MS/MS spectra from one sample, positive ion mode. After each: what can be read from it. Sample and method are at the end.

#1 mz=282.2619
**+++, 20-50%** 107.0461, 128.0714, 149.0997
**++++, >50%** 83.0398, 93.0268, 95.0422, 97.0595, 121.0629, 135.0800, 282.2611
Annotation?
No confident formula. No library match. RT 4.1 min.

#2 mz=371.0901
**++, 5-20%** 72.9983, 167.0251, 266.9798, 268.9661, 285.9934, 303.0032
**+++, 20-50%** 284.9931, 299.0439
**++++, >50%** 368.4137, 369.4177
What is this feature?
Probably not a sample metabolite as such: iron adduct ion, FeC14H23N2O6+. (p = 0.75). RT 4.2 min.

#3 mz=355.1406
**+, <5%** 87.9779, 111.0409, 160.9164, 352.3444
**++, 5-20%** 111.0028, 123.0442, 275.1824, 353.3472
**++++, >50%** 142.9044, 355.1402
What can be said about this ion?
Precursor loses SO3 to 275.1824. No confident formula. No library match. RT 4.8 min.

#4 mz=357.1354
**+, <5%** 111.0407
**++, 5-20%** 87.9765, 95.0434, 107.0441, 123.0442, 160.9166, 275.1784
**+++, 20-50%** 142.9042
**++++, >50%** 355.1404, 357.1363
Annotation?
No confident formula. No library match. RT 4.8 min.

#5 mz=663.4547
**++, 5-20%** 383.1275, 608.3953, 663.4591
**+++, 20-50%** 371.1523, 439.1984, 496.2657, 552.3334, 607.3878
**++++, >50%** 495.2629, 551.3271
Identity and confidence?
Composition C42H64O4P+; not identified further. This scan alone may not settle the call. RT 5.0 min.

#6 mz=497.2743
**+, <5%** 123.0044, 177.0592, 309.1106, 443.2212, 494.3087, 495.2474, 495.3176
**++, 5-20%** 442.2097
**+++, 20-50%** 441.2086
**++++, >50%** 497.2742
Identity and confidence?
No confident formula. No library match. RT 5.6 min.

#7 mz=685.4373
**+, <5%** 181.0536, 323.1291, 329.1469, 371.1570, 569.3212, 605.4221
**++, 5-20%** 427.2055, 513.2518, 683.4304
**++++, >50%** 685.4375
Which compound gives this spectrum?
Composition C42H63NaO4P+; not identified further. This ion alone may not settle the call. RT 5.6 min.

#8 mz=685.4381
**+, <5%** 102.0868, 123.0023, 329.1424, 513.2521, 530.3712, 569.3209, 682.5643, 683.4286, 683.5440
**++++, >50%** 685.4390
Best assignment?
Ion formula probably C42H63NaO4P+. This ion alone may not settle the call. RT 5.8 min.

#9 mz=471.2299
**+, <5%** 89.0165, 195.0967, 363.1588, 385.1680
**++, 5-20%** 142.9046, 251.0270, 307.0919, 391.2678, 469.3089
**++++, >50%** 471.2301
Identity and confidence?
No confident formula. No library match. RT 5.9 min.

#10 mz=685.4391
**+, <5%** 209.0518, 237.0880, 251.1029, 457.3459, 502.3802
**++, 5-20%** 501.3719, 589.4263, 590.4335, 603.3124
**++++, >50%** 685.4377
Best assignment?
Ion formula probably C42H63NaO4P+. This ion alone may not settle the call. RT 5.9 min.

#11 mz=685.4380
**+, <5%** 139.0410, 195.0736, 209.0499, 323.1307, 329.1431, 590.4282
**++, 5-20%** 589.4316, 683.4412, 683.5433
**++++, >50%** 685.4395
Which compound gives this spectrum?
Composition C42H63NaO4P+; not identified further. This ion alone may not settle the call. RT 6.1 min.

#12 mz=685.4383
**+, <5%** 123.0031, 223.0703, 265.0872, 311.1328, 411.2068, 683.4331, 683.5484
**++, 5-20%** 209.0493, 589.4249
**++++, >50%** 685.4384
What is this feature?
Composition C42H63NaO4P+; not identified further. This ion alone may not settle the call. RT 6.1 min.

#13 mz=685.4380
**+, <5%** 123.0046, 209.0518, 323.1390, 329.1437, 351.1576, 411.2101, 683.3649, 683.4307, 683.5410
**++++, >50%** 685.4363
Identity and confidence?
Ion formula probably C42H63NaO4P+. This ion alone may not settle the call. RT 6.1 min.

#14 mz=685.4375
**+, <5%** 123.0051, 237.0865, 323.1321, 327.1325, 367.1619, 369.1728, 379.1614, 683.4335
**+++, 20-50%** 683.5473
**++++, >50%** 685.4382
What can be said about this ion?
Ion formula probably C42H63NaO4P+. This ion alone may not settle the call. RT 6.1 min.

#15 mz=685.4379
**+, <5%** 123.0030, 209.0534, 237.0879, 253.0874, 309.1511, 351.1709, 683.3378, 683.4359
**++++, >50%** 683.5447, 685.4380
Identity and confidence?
Composition C42H63NaO4P+; not identified further. This ion alone may not settle the call. RT 6.2 min.

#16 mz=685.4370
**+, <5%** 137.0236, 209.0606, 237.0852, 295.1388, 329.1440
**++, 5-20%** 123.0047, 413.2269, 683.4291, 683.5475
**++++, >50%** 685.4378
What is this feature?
Composition C42H63NaO4P+; not identified further. This ion alone may not settle the call. RT 6.2 min.

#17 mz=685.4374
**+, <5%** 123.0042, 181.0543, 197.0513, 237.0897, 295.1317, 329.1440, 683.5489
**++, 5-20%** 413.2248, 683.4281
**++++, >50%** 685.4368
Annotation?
Composition C42H63NaO4P+; not identified further. This ion alone may not settle the call. RT 6.2 min.

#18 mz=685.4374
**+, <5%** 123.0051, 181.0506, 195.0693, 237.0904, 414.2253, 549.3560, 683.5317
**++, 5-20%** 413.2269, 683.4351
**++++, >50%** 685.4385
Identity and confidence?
Ion formula probably C42H63NaO4P+. This ion alone may not settle the call. RT 6.3 min.

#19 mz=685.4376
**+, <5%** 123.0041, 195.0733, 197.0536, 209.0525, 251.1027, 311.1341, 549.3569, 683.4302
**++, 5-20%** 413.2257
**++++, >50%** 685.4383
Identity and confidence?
Composition C42H63NaO4P+; not identified further. This ion alone may not settle the call. RT 6.4 min.

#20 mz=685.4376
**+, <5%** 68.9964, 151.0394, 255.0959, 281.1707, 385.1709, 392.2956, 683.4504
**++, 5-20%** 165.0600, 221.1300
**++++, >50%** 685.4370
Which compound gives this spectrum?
Composition C42H63NaO4P+; not identified further. This ion alone may not settle the call. RT 6.5 min.

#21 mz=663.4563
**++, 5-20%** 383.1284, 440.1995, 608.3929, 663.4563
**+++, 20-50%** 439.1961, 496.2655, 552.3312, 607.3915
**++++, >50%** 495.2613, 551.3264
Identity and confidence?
Composition C42H64O4P+; not identified further. This scan alone may not settle the call. RT 6.5 min.

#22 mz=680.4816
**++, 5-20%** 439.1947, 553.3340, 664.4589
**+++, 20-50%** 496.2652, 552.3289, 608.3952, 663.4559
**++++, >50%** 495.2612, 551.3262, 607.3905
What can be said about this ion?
Ion formula probably C42H67NO4P+. RT 6.6 min.

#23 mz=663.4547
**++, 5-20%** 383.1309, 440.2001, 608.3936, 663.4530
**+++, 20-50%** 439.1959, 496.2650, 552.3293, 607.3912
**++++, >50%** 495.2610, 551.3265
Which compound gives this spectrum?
Composition C42H64O4P+; not identified further. This scan alone may not settle the call. RT 6.6 min.

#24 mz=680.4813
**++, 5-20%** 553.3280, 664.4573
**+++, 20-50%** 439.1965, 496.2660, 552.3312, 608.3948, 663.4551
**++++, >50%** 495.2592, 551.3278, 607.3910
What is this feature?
Ion formula probably C42H67NO4P+. RT 6.6 min.

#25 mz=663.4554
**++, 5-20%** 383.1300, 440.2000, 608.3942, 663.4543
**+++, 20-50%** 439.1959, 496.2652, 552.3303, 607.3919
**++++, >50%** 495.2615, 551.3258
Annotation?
Composition C42H64O4P+; not identified further. This scan alone may not settle the call. RT 6.6 min.

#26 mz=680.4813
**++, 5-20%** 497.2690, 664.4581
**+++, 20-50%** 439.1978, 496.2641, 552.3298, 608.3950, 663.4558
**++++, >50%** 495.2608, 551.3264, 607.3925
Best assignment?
Ion formula probably C42H67NO4P+. RT 6.6 min.

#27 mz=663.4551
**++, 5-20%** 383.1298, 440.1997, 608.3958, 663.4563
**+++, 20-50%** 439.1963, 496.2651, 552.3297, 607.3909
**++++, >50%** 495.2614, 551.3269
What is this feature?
Composition C42H64O4P+; not identified further. This scan alone may not settle the call. RT 6.7 min.

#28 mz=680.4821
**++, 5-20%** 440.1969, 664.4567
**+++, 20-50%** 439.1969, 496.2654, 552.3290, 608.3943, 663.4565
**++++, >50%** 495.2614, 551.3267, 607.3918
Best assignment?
Ion formula probably C42H67NO4P+. RT 6.7 min.

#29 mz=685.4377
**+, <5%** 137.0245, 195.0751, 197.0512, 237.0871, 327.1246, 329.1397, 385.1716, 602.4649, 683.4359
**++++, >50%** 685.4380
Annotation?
Composition C42H63NaO4P+; not identified further. This ion alone may not settle the call. RT 7.2 min.

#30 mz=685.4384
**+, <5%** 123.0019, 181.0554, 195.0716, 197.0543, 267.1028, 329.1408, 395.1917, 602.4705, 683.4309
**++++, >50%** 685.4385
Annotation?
Composition C42H63NaO4P+; not identified further. This ion alone may not settle the call. RT 7.2 min.

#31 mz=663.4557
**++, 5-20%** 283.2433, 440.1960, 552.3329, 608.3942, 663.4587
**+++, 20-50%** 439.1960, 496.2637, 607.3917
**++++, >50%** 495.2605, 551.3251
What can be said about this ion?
Composition C42H64O4P+; not identified further. This scan alone may not settle the call. Some main peaks are unassigned, so the spectrum may be mixed. RT 7.2 min.

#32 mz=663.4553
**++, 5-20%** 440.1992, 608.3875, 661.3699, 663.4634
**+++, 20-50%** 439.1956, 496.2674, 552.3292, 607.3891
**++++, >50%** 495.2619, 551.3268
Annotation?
Composition C42H64O4P+; not identified further. This scan alone may not settle the call. RT 7.2 min.

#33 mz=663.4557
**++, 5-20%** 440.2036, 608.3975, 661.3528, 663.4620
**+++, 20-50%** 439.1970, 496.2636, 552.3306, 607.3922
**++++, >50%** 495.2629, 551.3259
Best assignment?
[M+H]+ of C42H63O4P, probably Tris(2,4-di-tert-butylphenyl)phosphate, CC(C)(C)c1ccc(OP(=O)(Oc2ccc(C(C)(C)C)cc2C(C)(C)C)Oc2ccc(C(C)(C)C)cc2C(C)(C)C)c(C(C)(C)C)c1. RT 7.3 min.

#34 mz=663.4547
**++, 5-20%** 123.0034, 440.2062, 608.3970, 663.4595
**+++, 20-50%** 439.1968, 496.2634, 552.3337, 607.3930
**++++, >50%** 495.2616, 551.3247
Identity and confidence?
Composition C42H64O4P+; not identified further. This scan alone may not settle the call. RT 7.3 min.

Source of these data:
Mass spectrometer: impact HD
Preparation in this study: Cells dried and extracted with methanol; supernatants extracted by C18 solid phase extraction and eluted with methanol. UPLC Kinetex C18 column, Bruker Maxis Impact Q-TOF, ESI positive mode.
Sample metadata: material: culture supernatant (exometabolome); run type: medium control; extract: methanol; C18 solid phase extraction
Data set: Pseudo-nitzschia multistriata
Keywords: Pseudo-nitzschia, Natural Products, Endometabolome, Exometabolome
